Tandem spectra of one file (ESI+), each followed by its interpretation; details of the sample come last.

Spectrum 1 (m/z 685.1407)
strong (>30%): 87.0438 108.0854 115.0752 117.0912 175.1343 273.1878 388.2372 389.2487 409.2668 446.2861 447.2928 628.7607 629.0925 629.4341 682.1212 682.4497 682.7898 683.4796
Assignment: By mass alone: 117.0912 C6H13O2+, 115.0752 C6H11O2+, 87.0438 C4H7O2+. Observed at 553 s.

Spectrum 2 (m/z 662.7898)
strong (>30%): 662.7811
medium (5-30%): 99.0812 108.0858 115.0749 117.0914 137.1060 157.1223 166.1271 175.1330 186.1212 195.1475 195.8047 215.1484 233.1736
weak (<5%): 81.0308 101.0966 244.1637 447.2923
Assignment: By mass alone: 157.1223 C9H17O2+, 117.0914 C6H13O2+, 101.0966 C6H13O+. Observed at 553 s.

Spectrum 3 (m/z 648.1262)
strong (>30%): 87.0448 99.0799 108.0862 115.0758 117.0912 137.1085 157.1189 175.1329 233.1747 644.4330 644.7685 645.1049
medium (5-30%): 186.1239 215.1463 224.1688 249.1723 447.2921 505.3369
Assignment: By mass alone: 117.0912 C6H13O2+, 115.0758 C6H11O2+. Observed at 553 s.

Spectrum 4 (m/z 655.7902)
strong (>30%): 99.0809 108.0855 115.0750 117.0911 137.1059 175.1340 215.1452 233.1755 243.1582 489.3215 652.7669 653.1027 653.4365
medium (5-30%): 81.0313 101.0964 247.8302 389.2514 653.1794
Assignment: By mass alone: 117.0911 C6H13O2+, 115.0750 C6H11O2+, 101.0964 C6H13O+, 99.0809 C6H11O+. Observed at 555 s.

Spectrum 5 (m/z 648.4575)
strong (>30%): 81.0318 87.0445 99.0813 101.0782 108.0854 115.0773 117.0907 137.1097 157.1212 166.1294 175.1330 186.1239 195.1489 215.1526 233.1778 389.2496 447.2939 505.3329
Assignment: By mass alone: 117.0907 C6H13O2+, 87.0445 C4H7O2+. Observed at 555 s.

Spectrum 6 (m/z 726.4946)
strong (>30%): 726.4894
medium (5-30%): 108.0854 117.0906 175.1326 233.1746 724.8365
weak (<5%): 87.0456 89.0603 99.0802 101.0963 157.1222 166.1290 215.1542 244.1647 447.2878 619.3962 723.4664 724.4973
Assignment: By mass alone: 157.1222 C9H17O2+, 117.0906 C6H13O2+, 101.0963 C6H13O+, 99.0802 C6H11O+, 89.0603 C4H9O2+. Often a marker: 89.0603 (polyethylene glycol unit); isomers are possible. Observed at 556 s.

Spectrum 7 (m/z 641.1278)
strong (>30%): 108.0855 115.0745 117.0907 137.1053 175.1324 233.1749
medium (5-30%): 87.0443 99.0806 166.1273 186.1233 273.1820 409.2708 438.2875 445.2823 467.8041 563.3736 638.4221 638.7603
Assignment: By mass alone: 117.0907 C6H13O2+, 99.0806 C6H11O+, 87.0443 C4H7O2+. Observed at 556 s.

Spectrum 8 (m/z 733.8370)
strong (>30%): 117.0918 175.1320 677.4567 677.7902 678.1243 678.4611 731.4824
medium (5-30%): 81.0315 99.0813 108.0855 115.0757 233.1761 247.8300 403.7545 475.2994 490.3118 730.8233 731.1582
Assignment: By mass alone: 115.0757 C6H11O2+. Observed at 556 s.
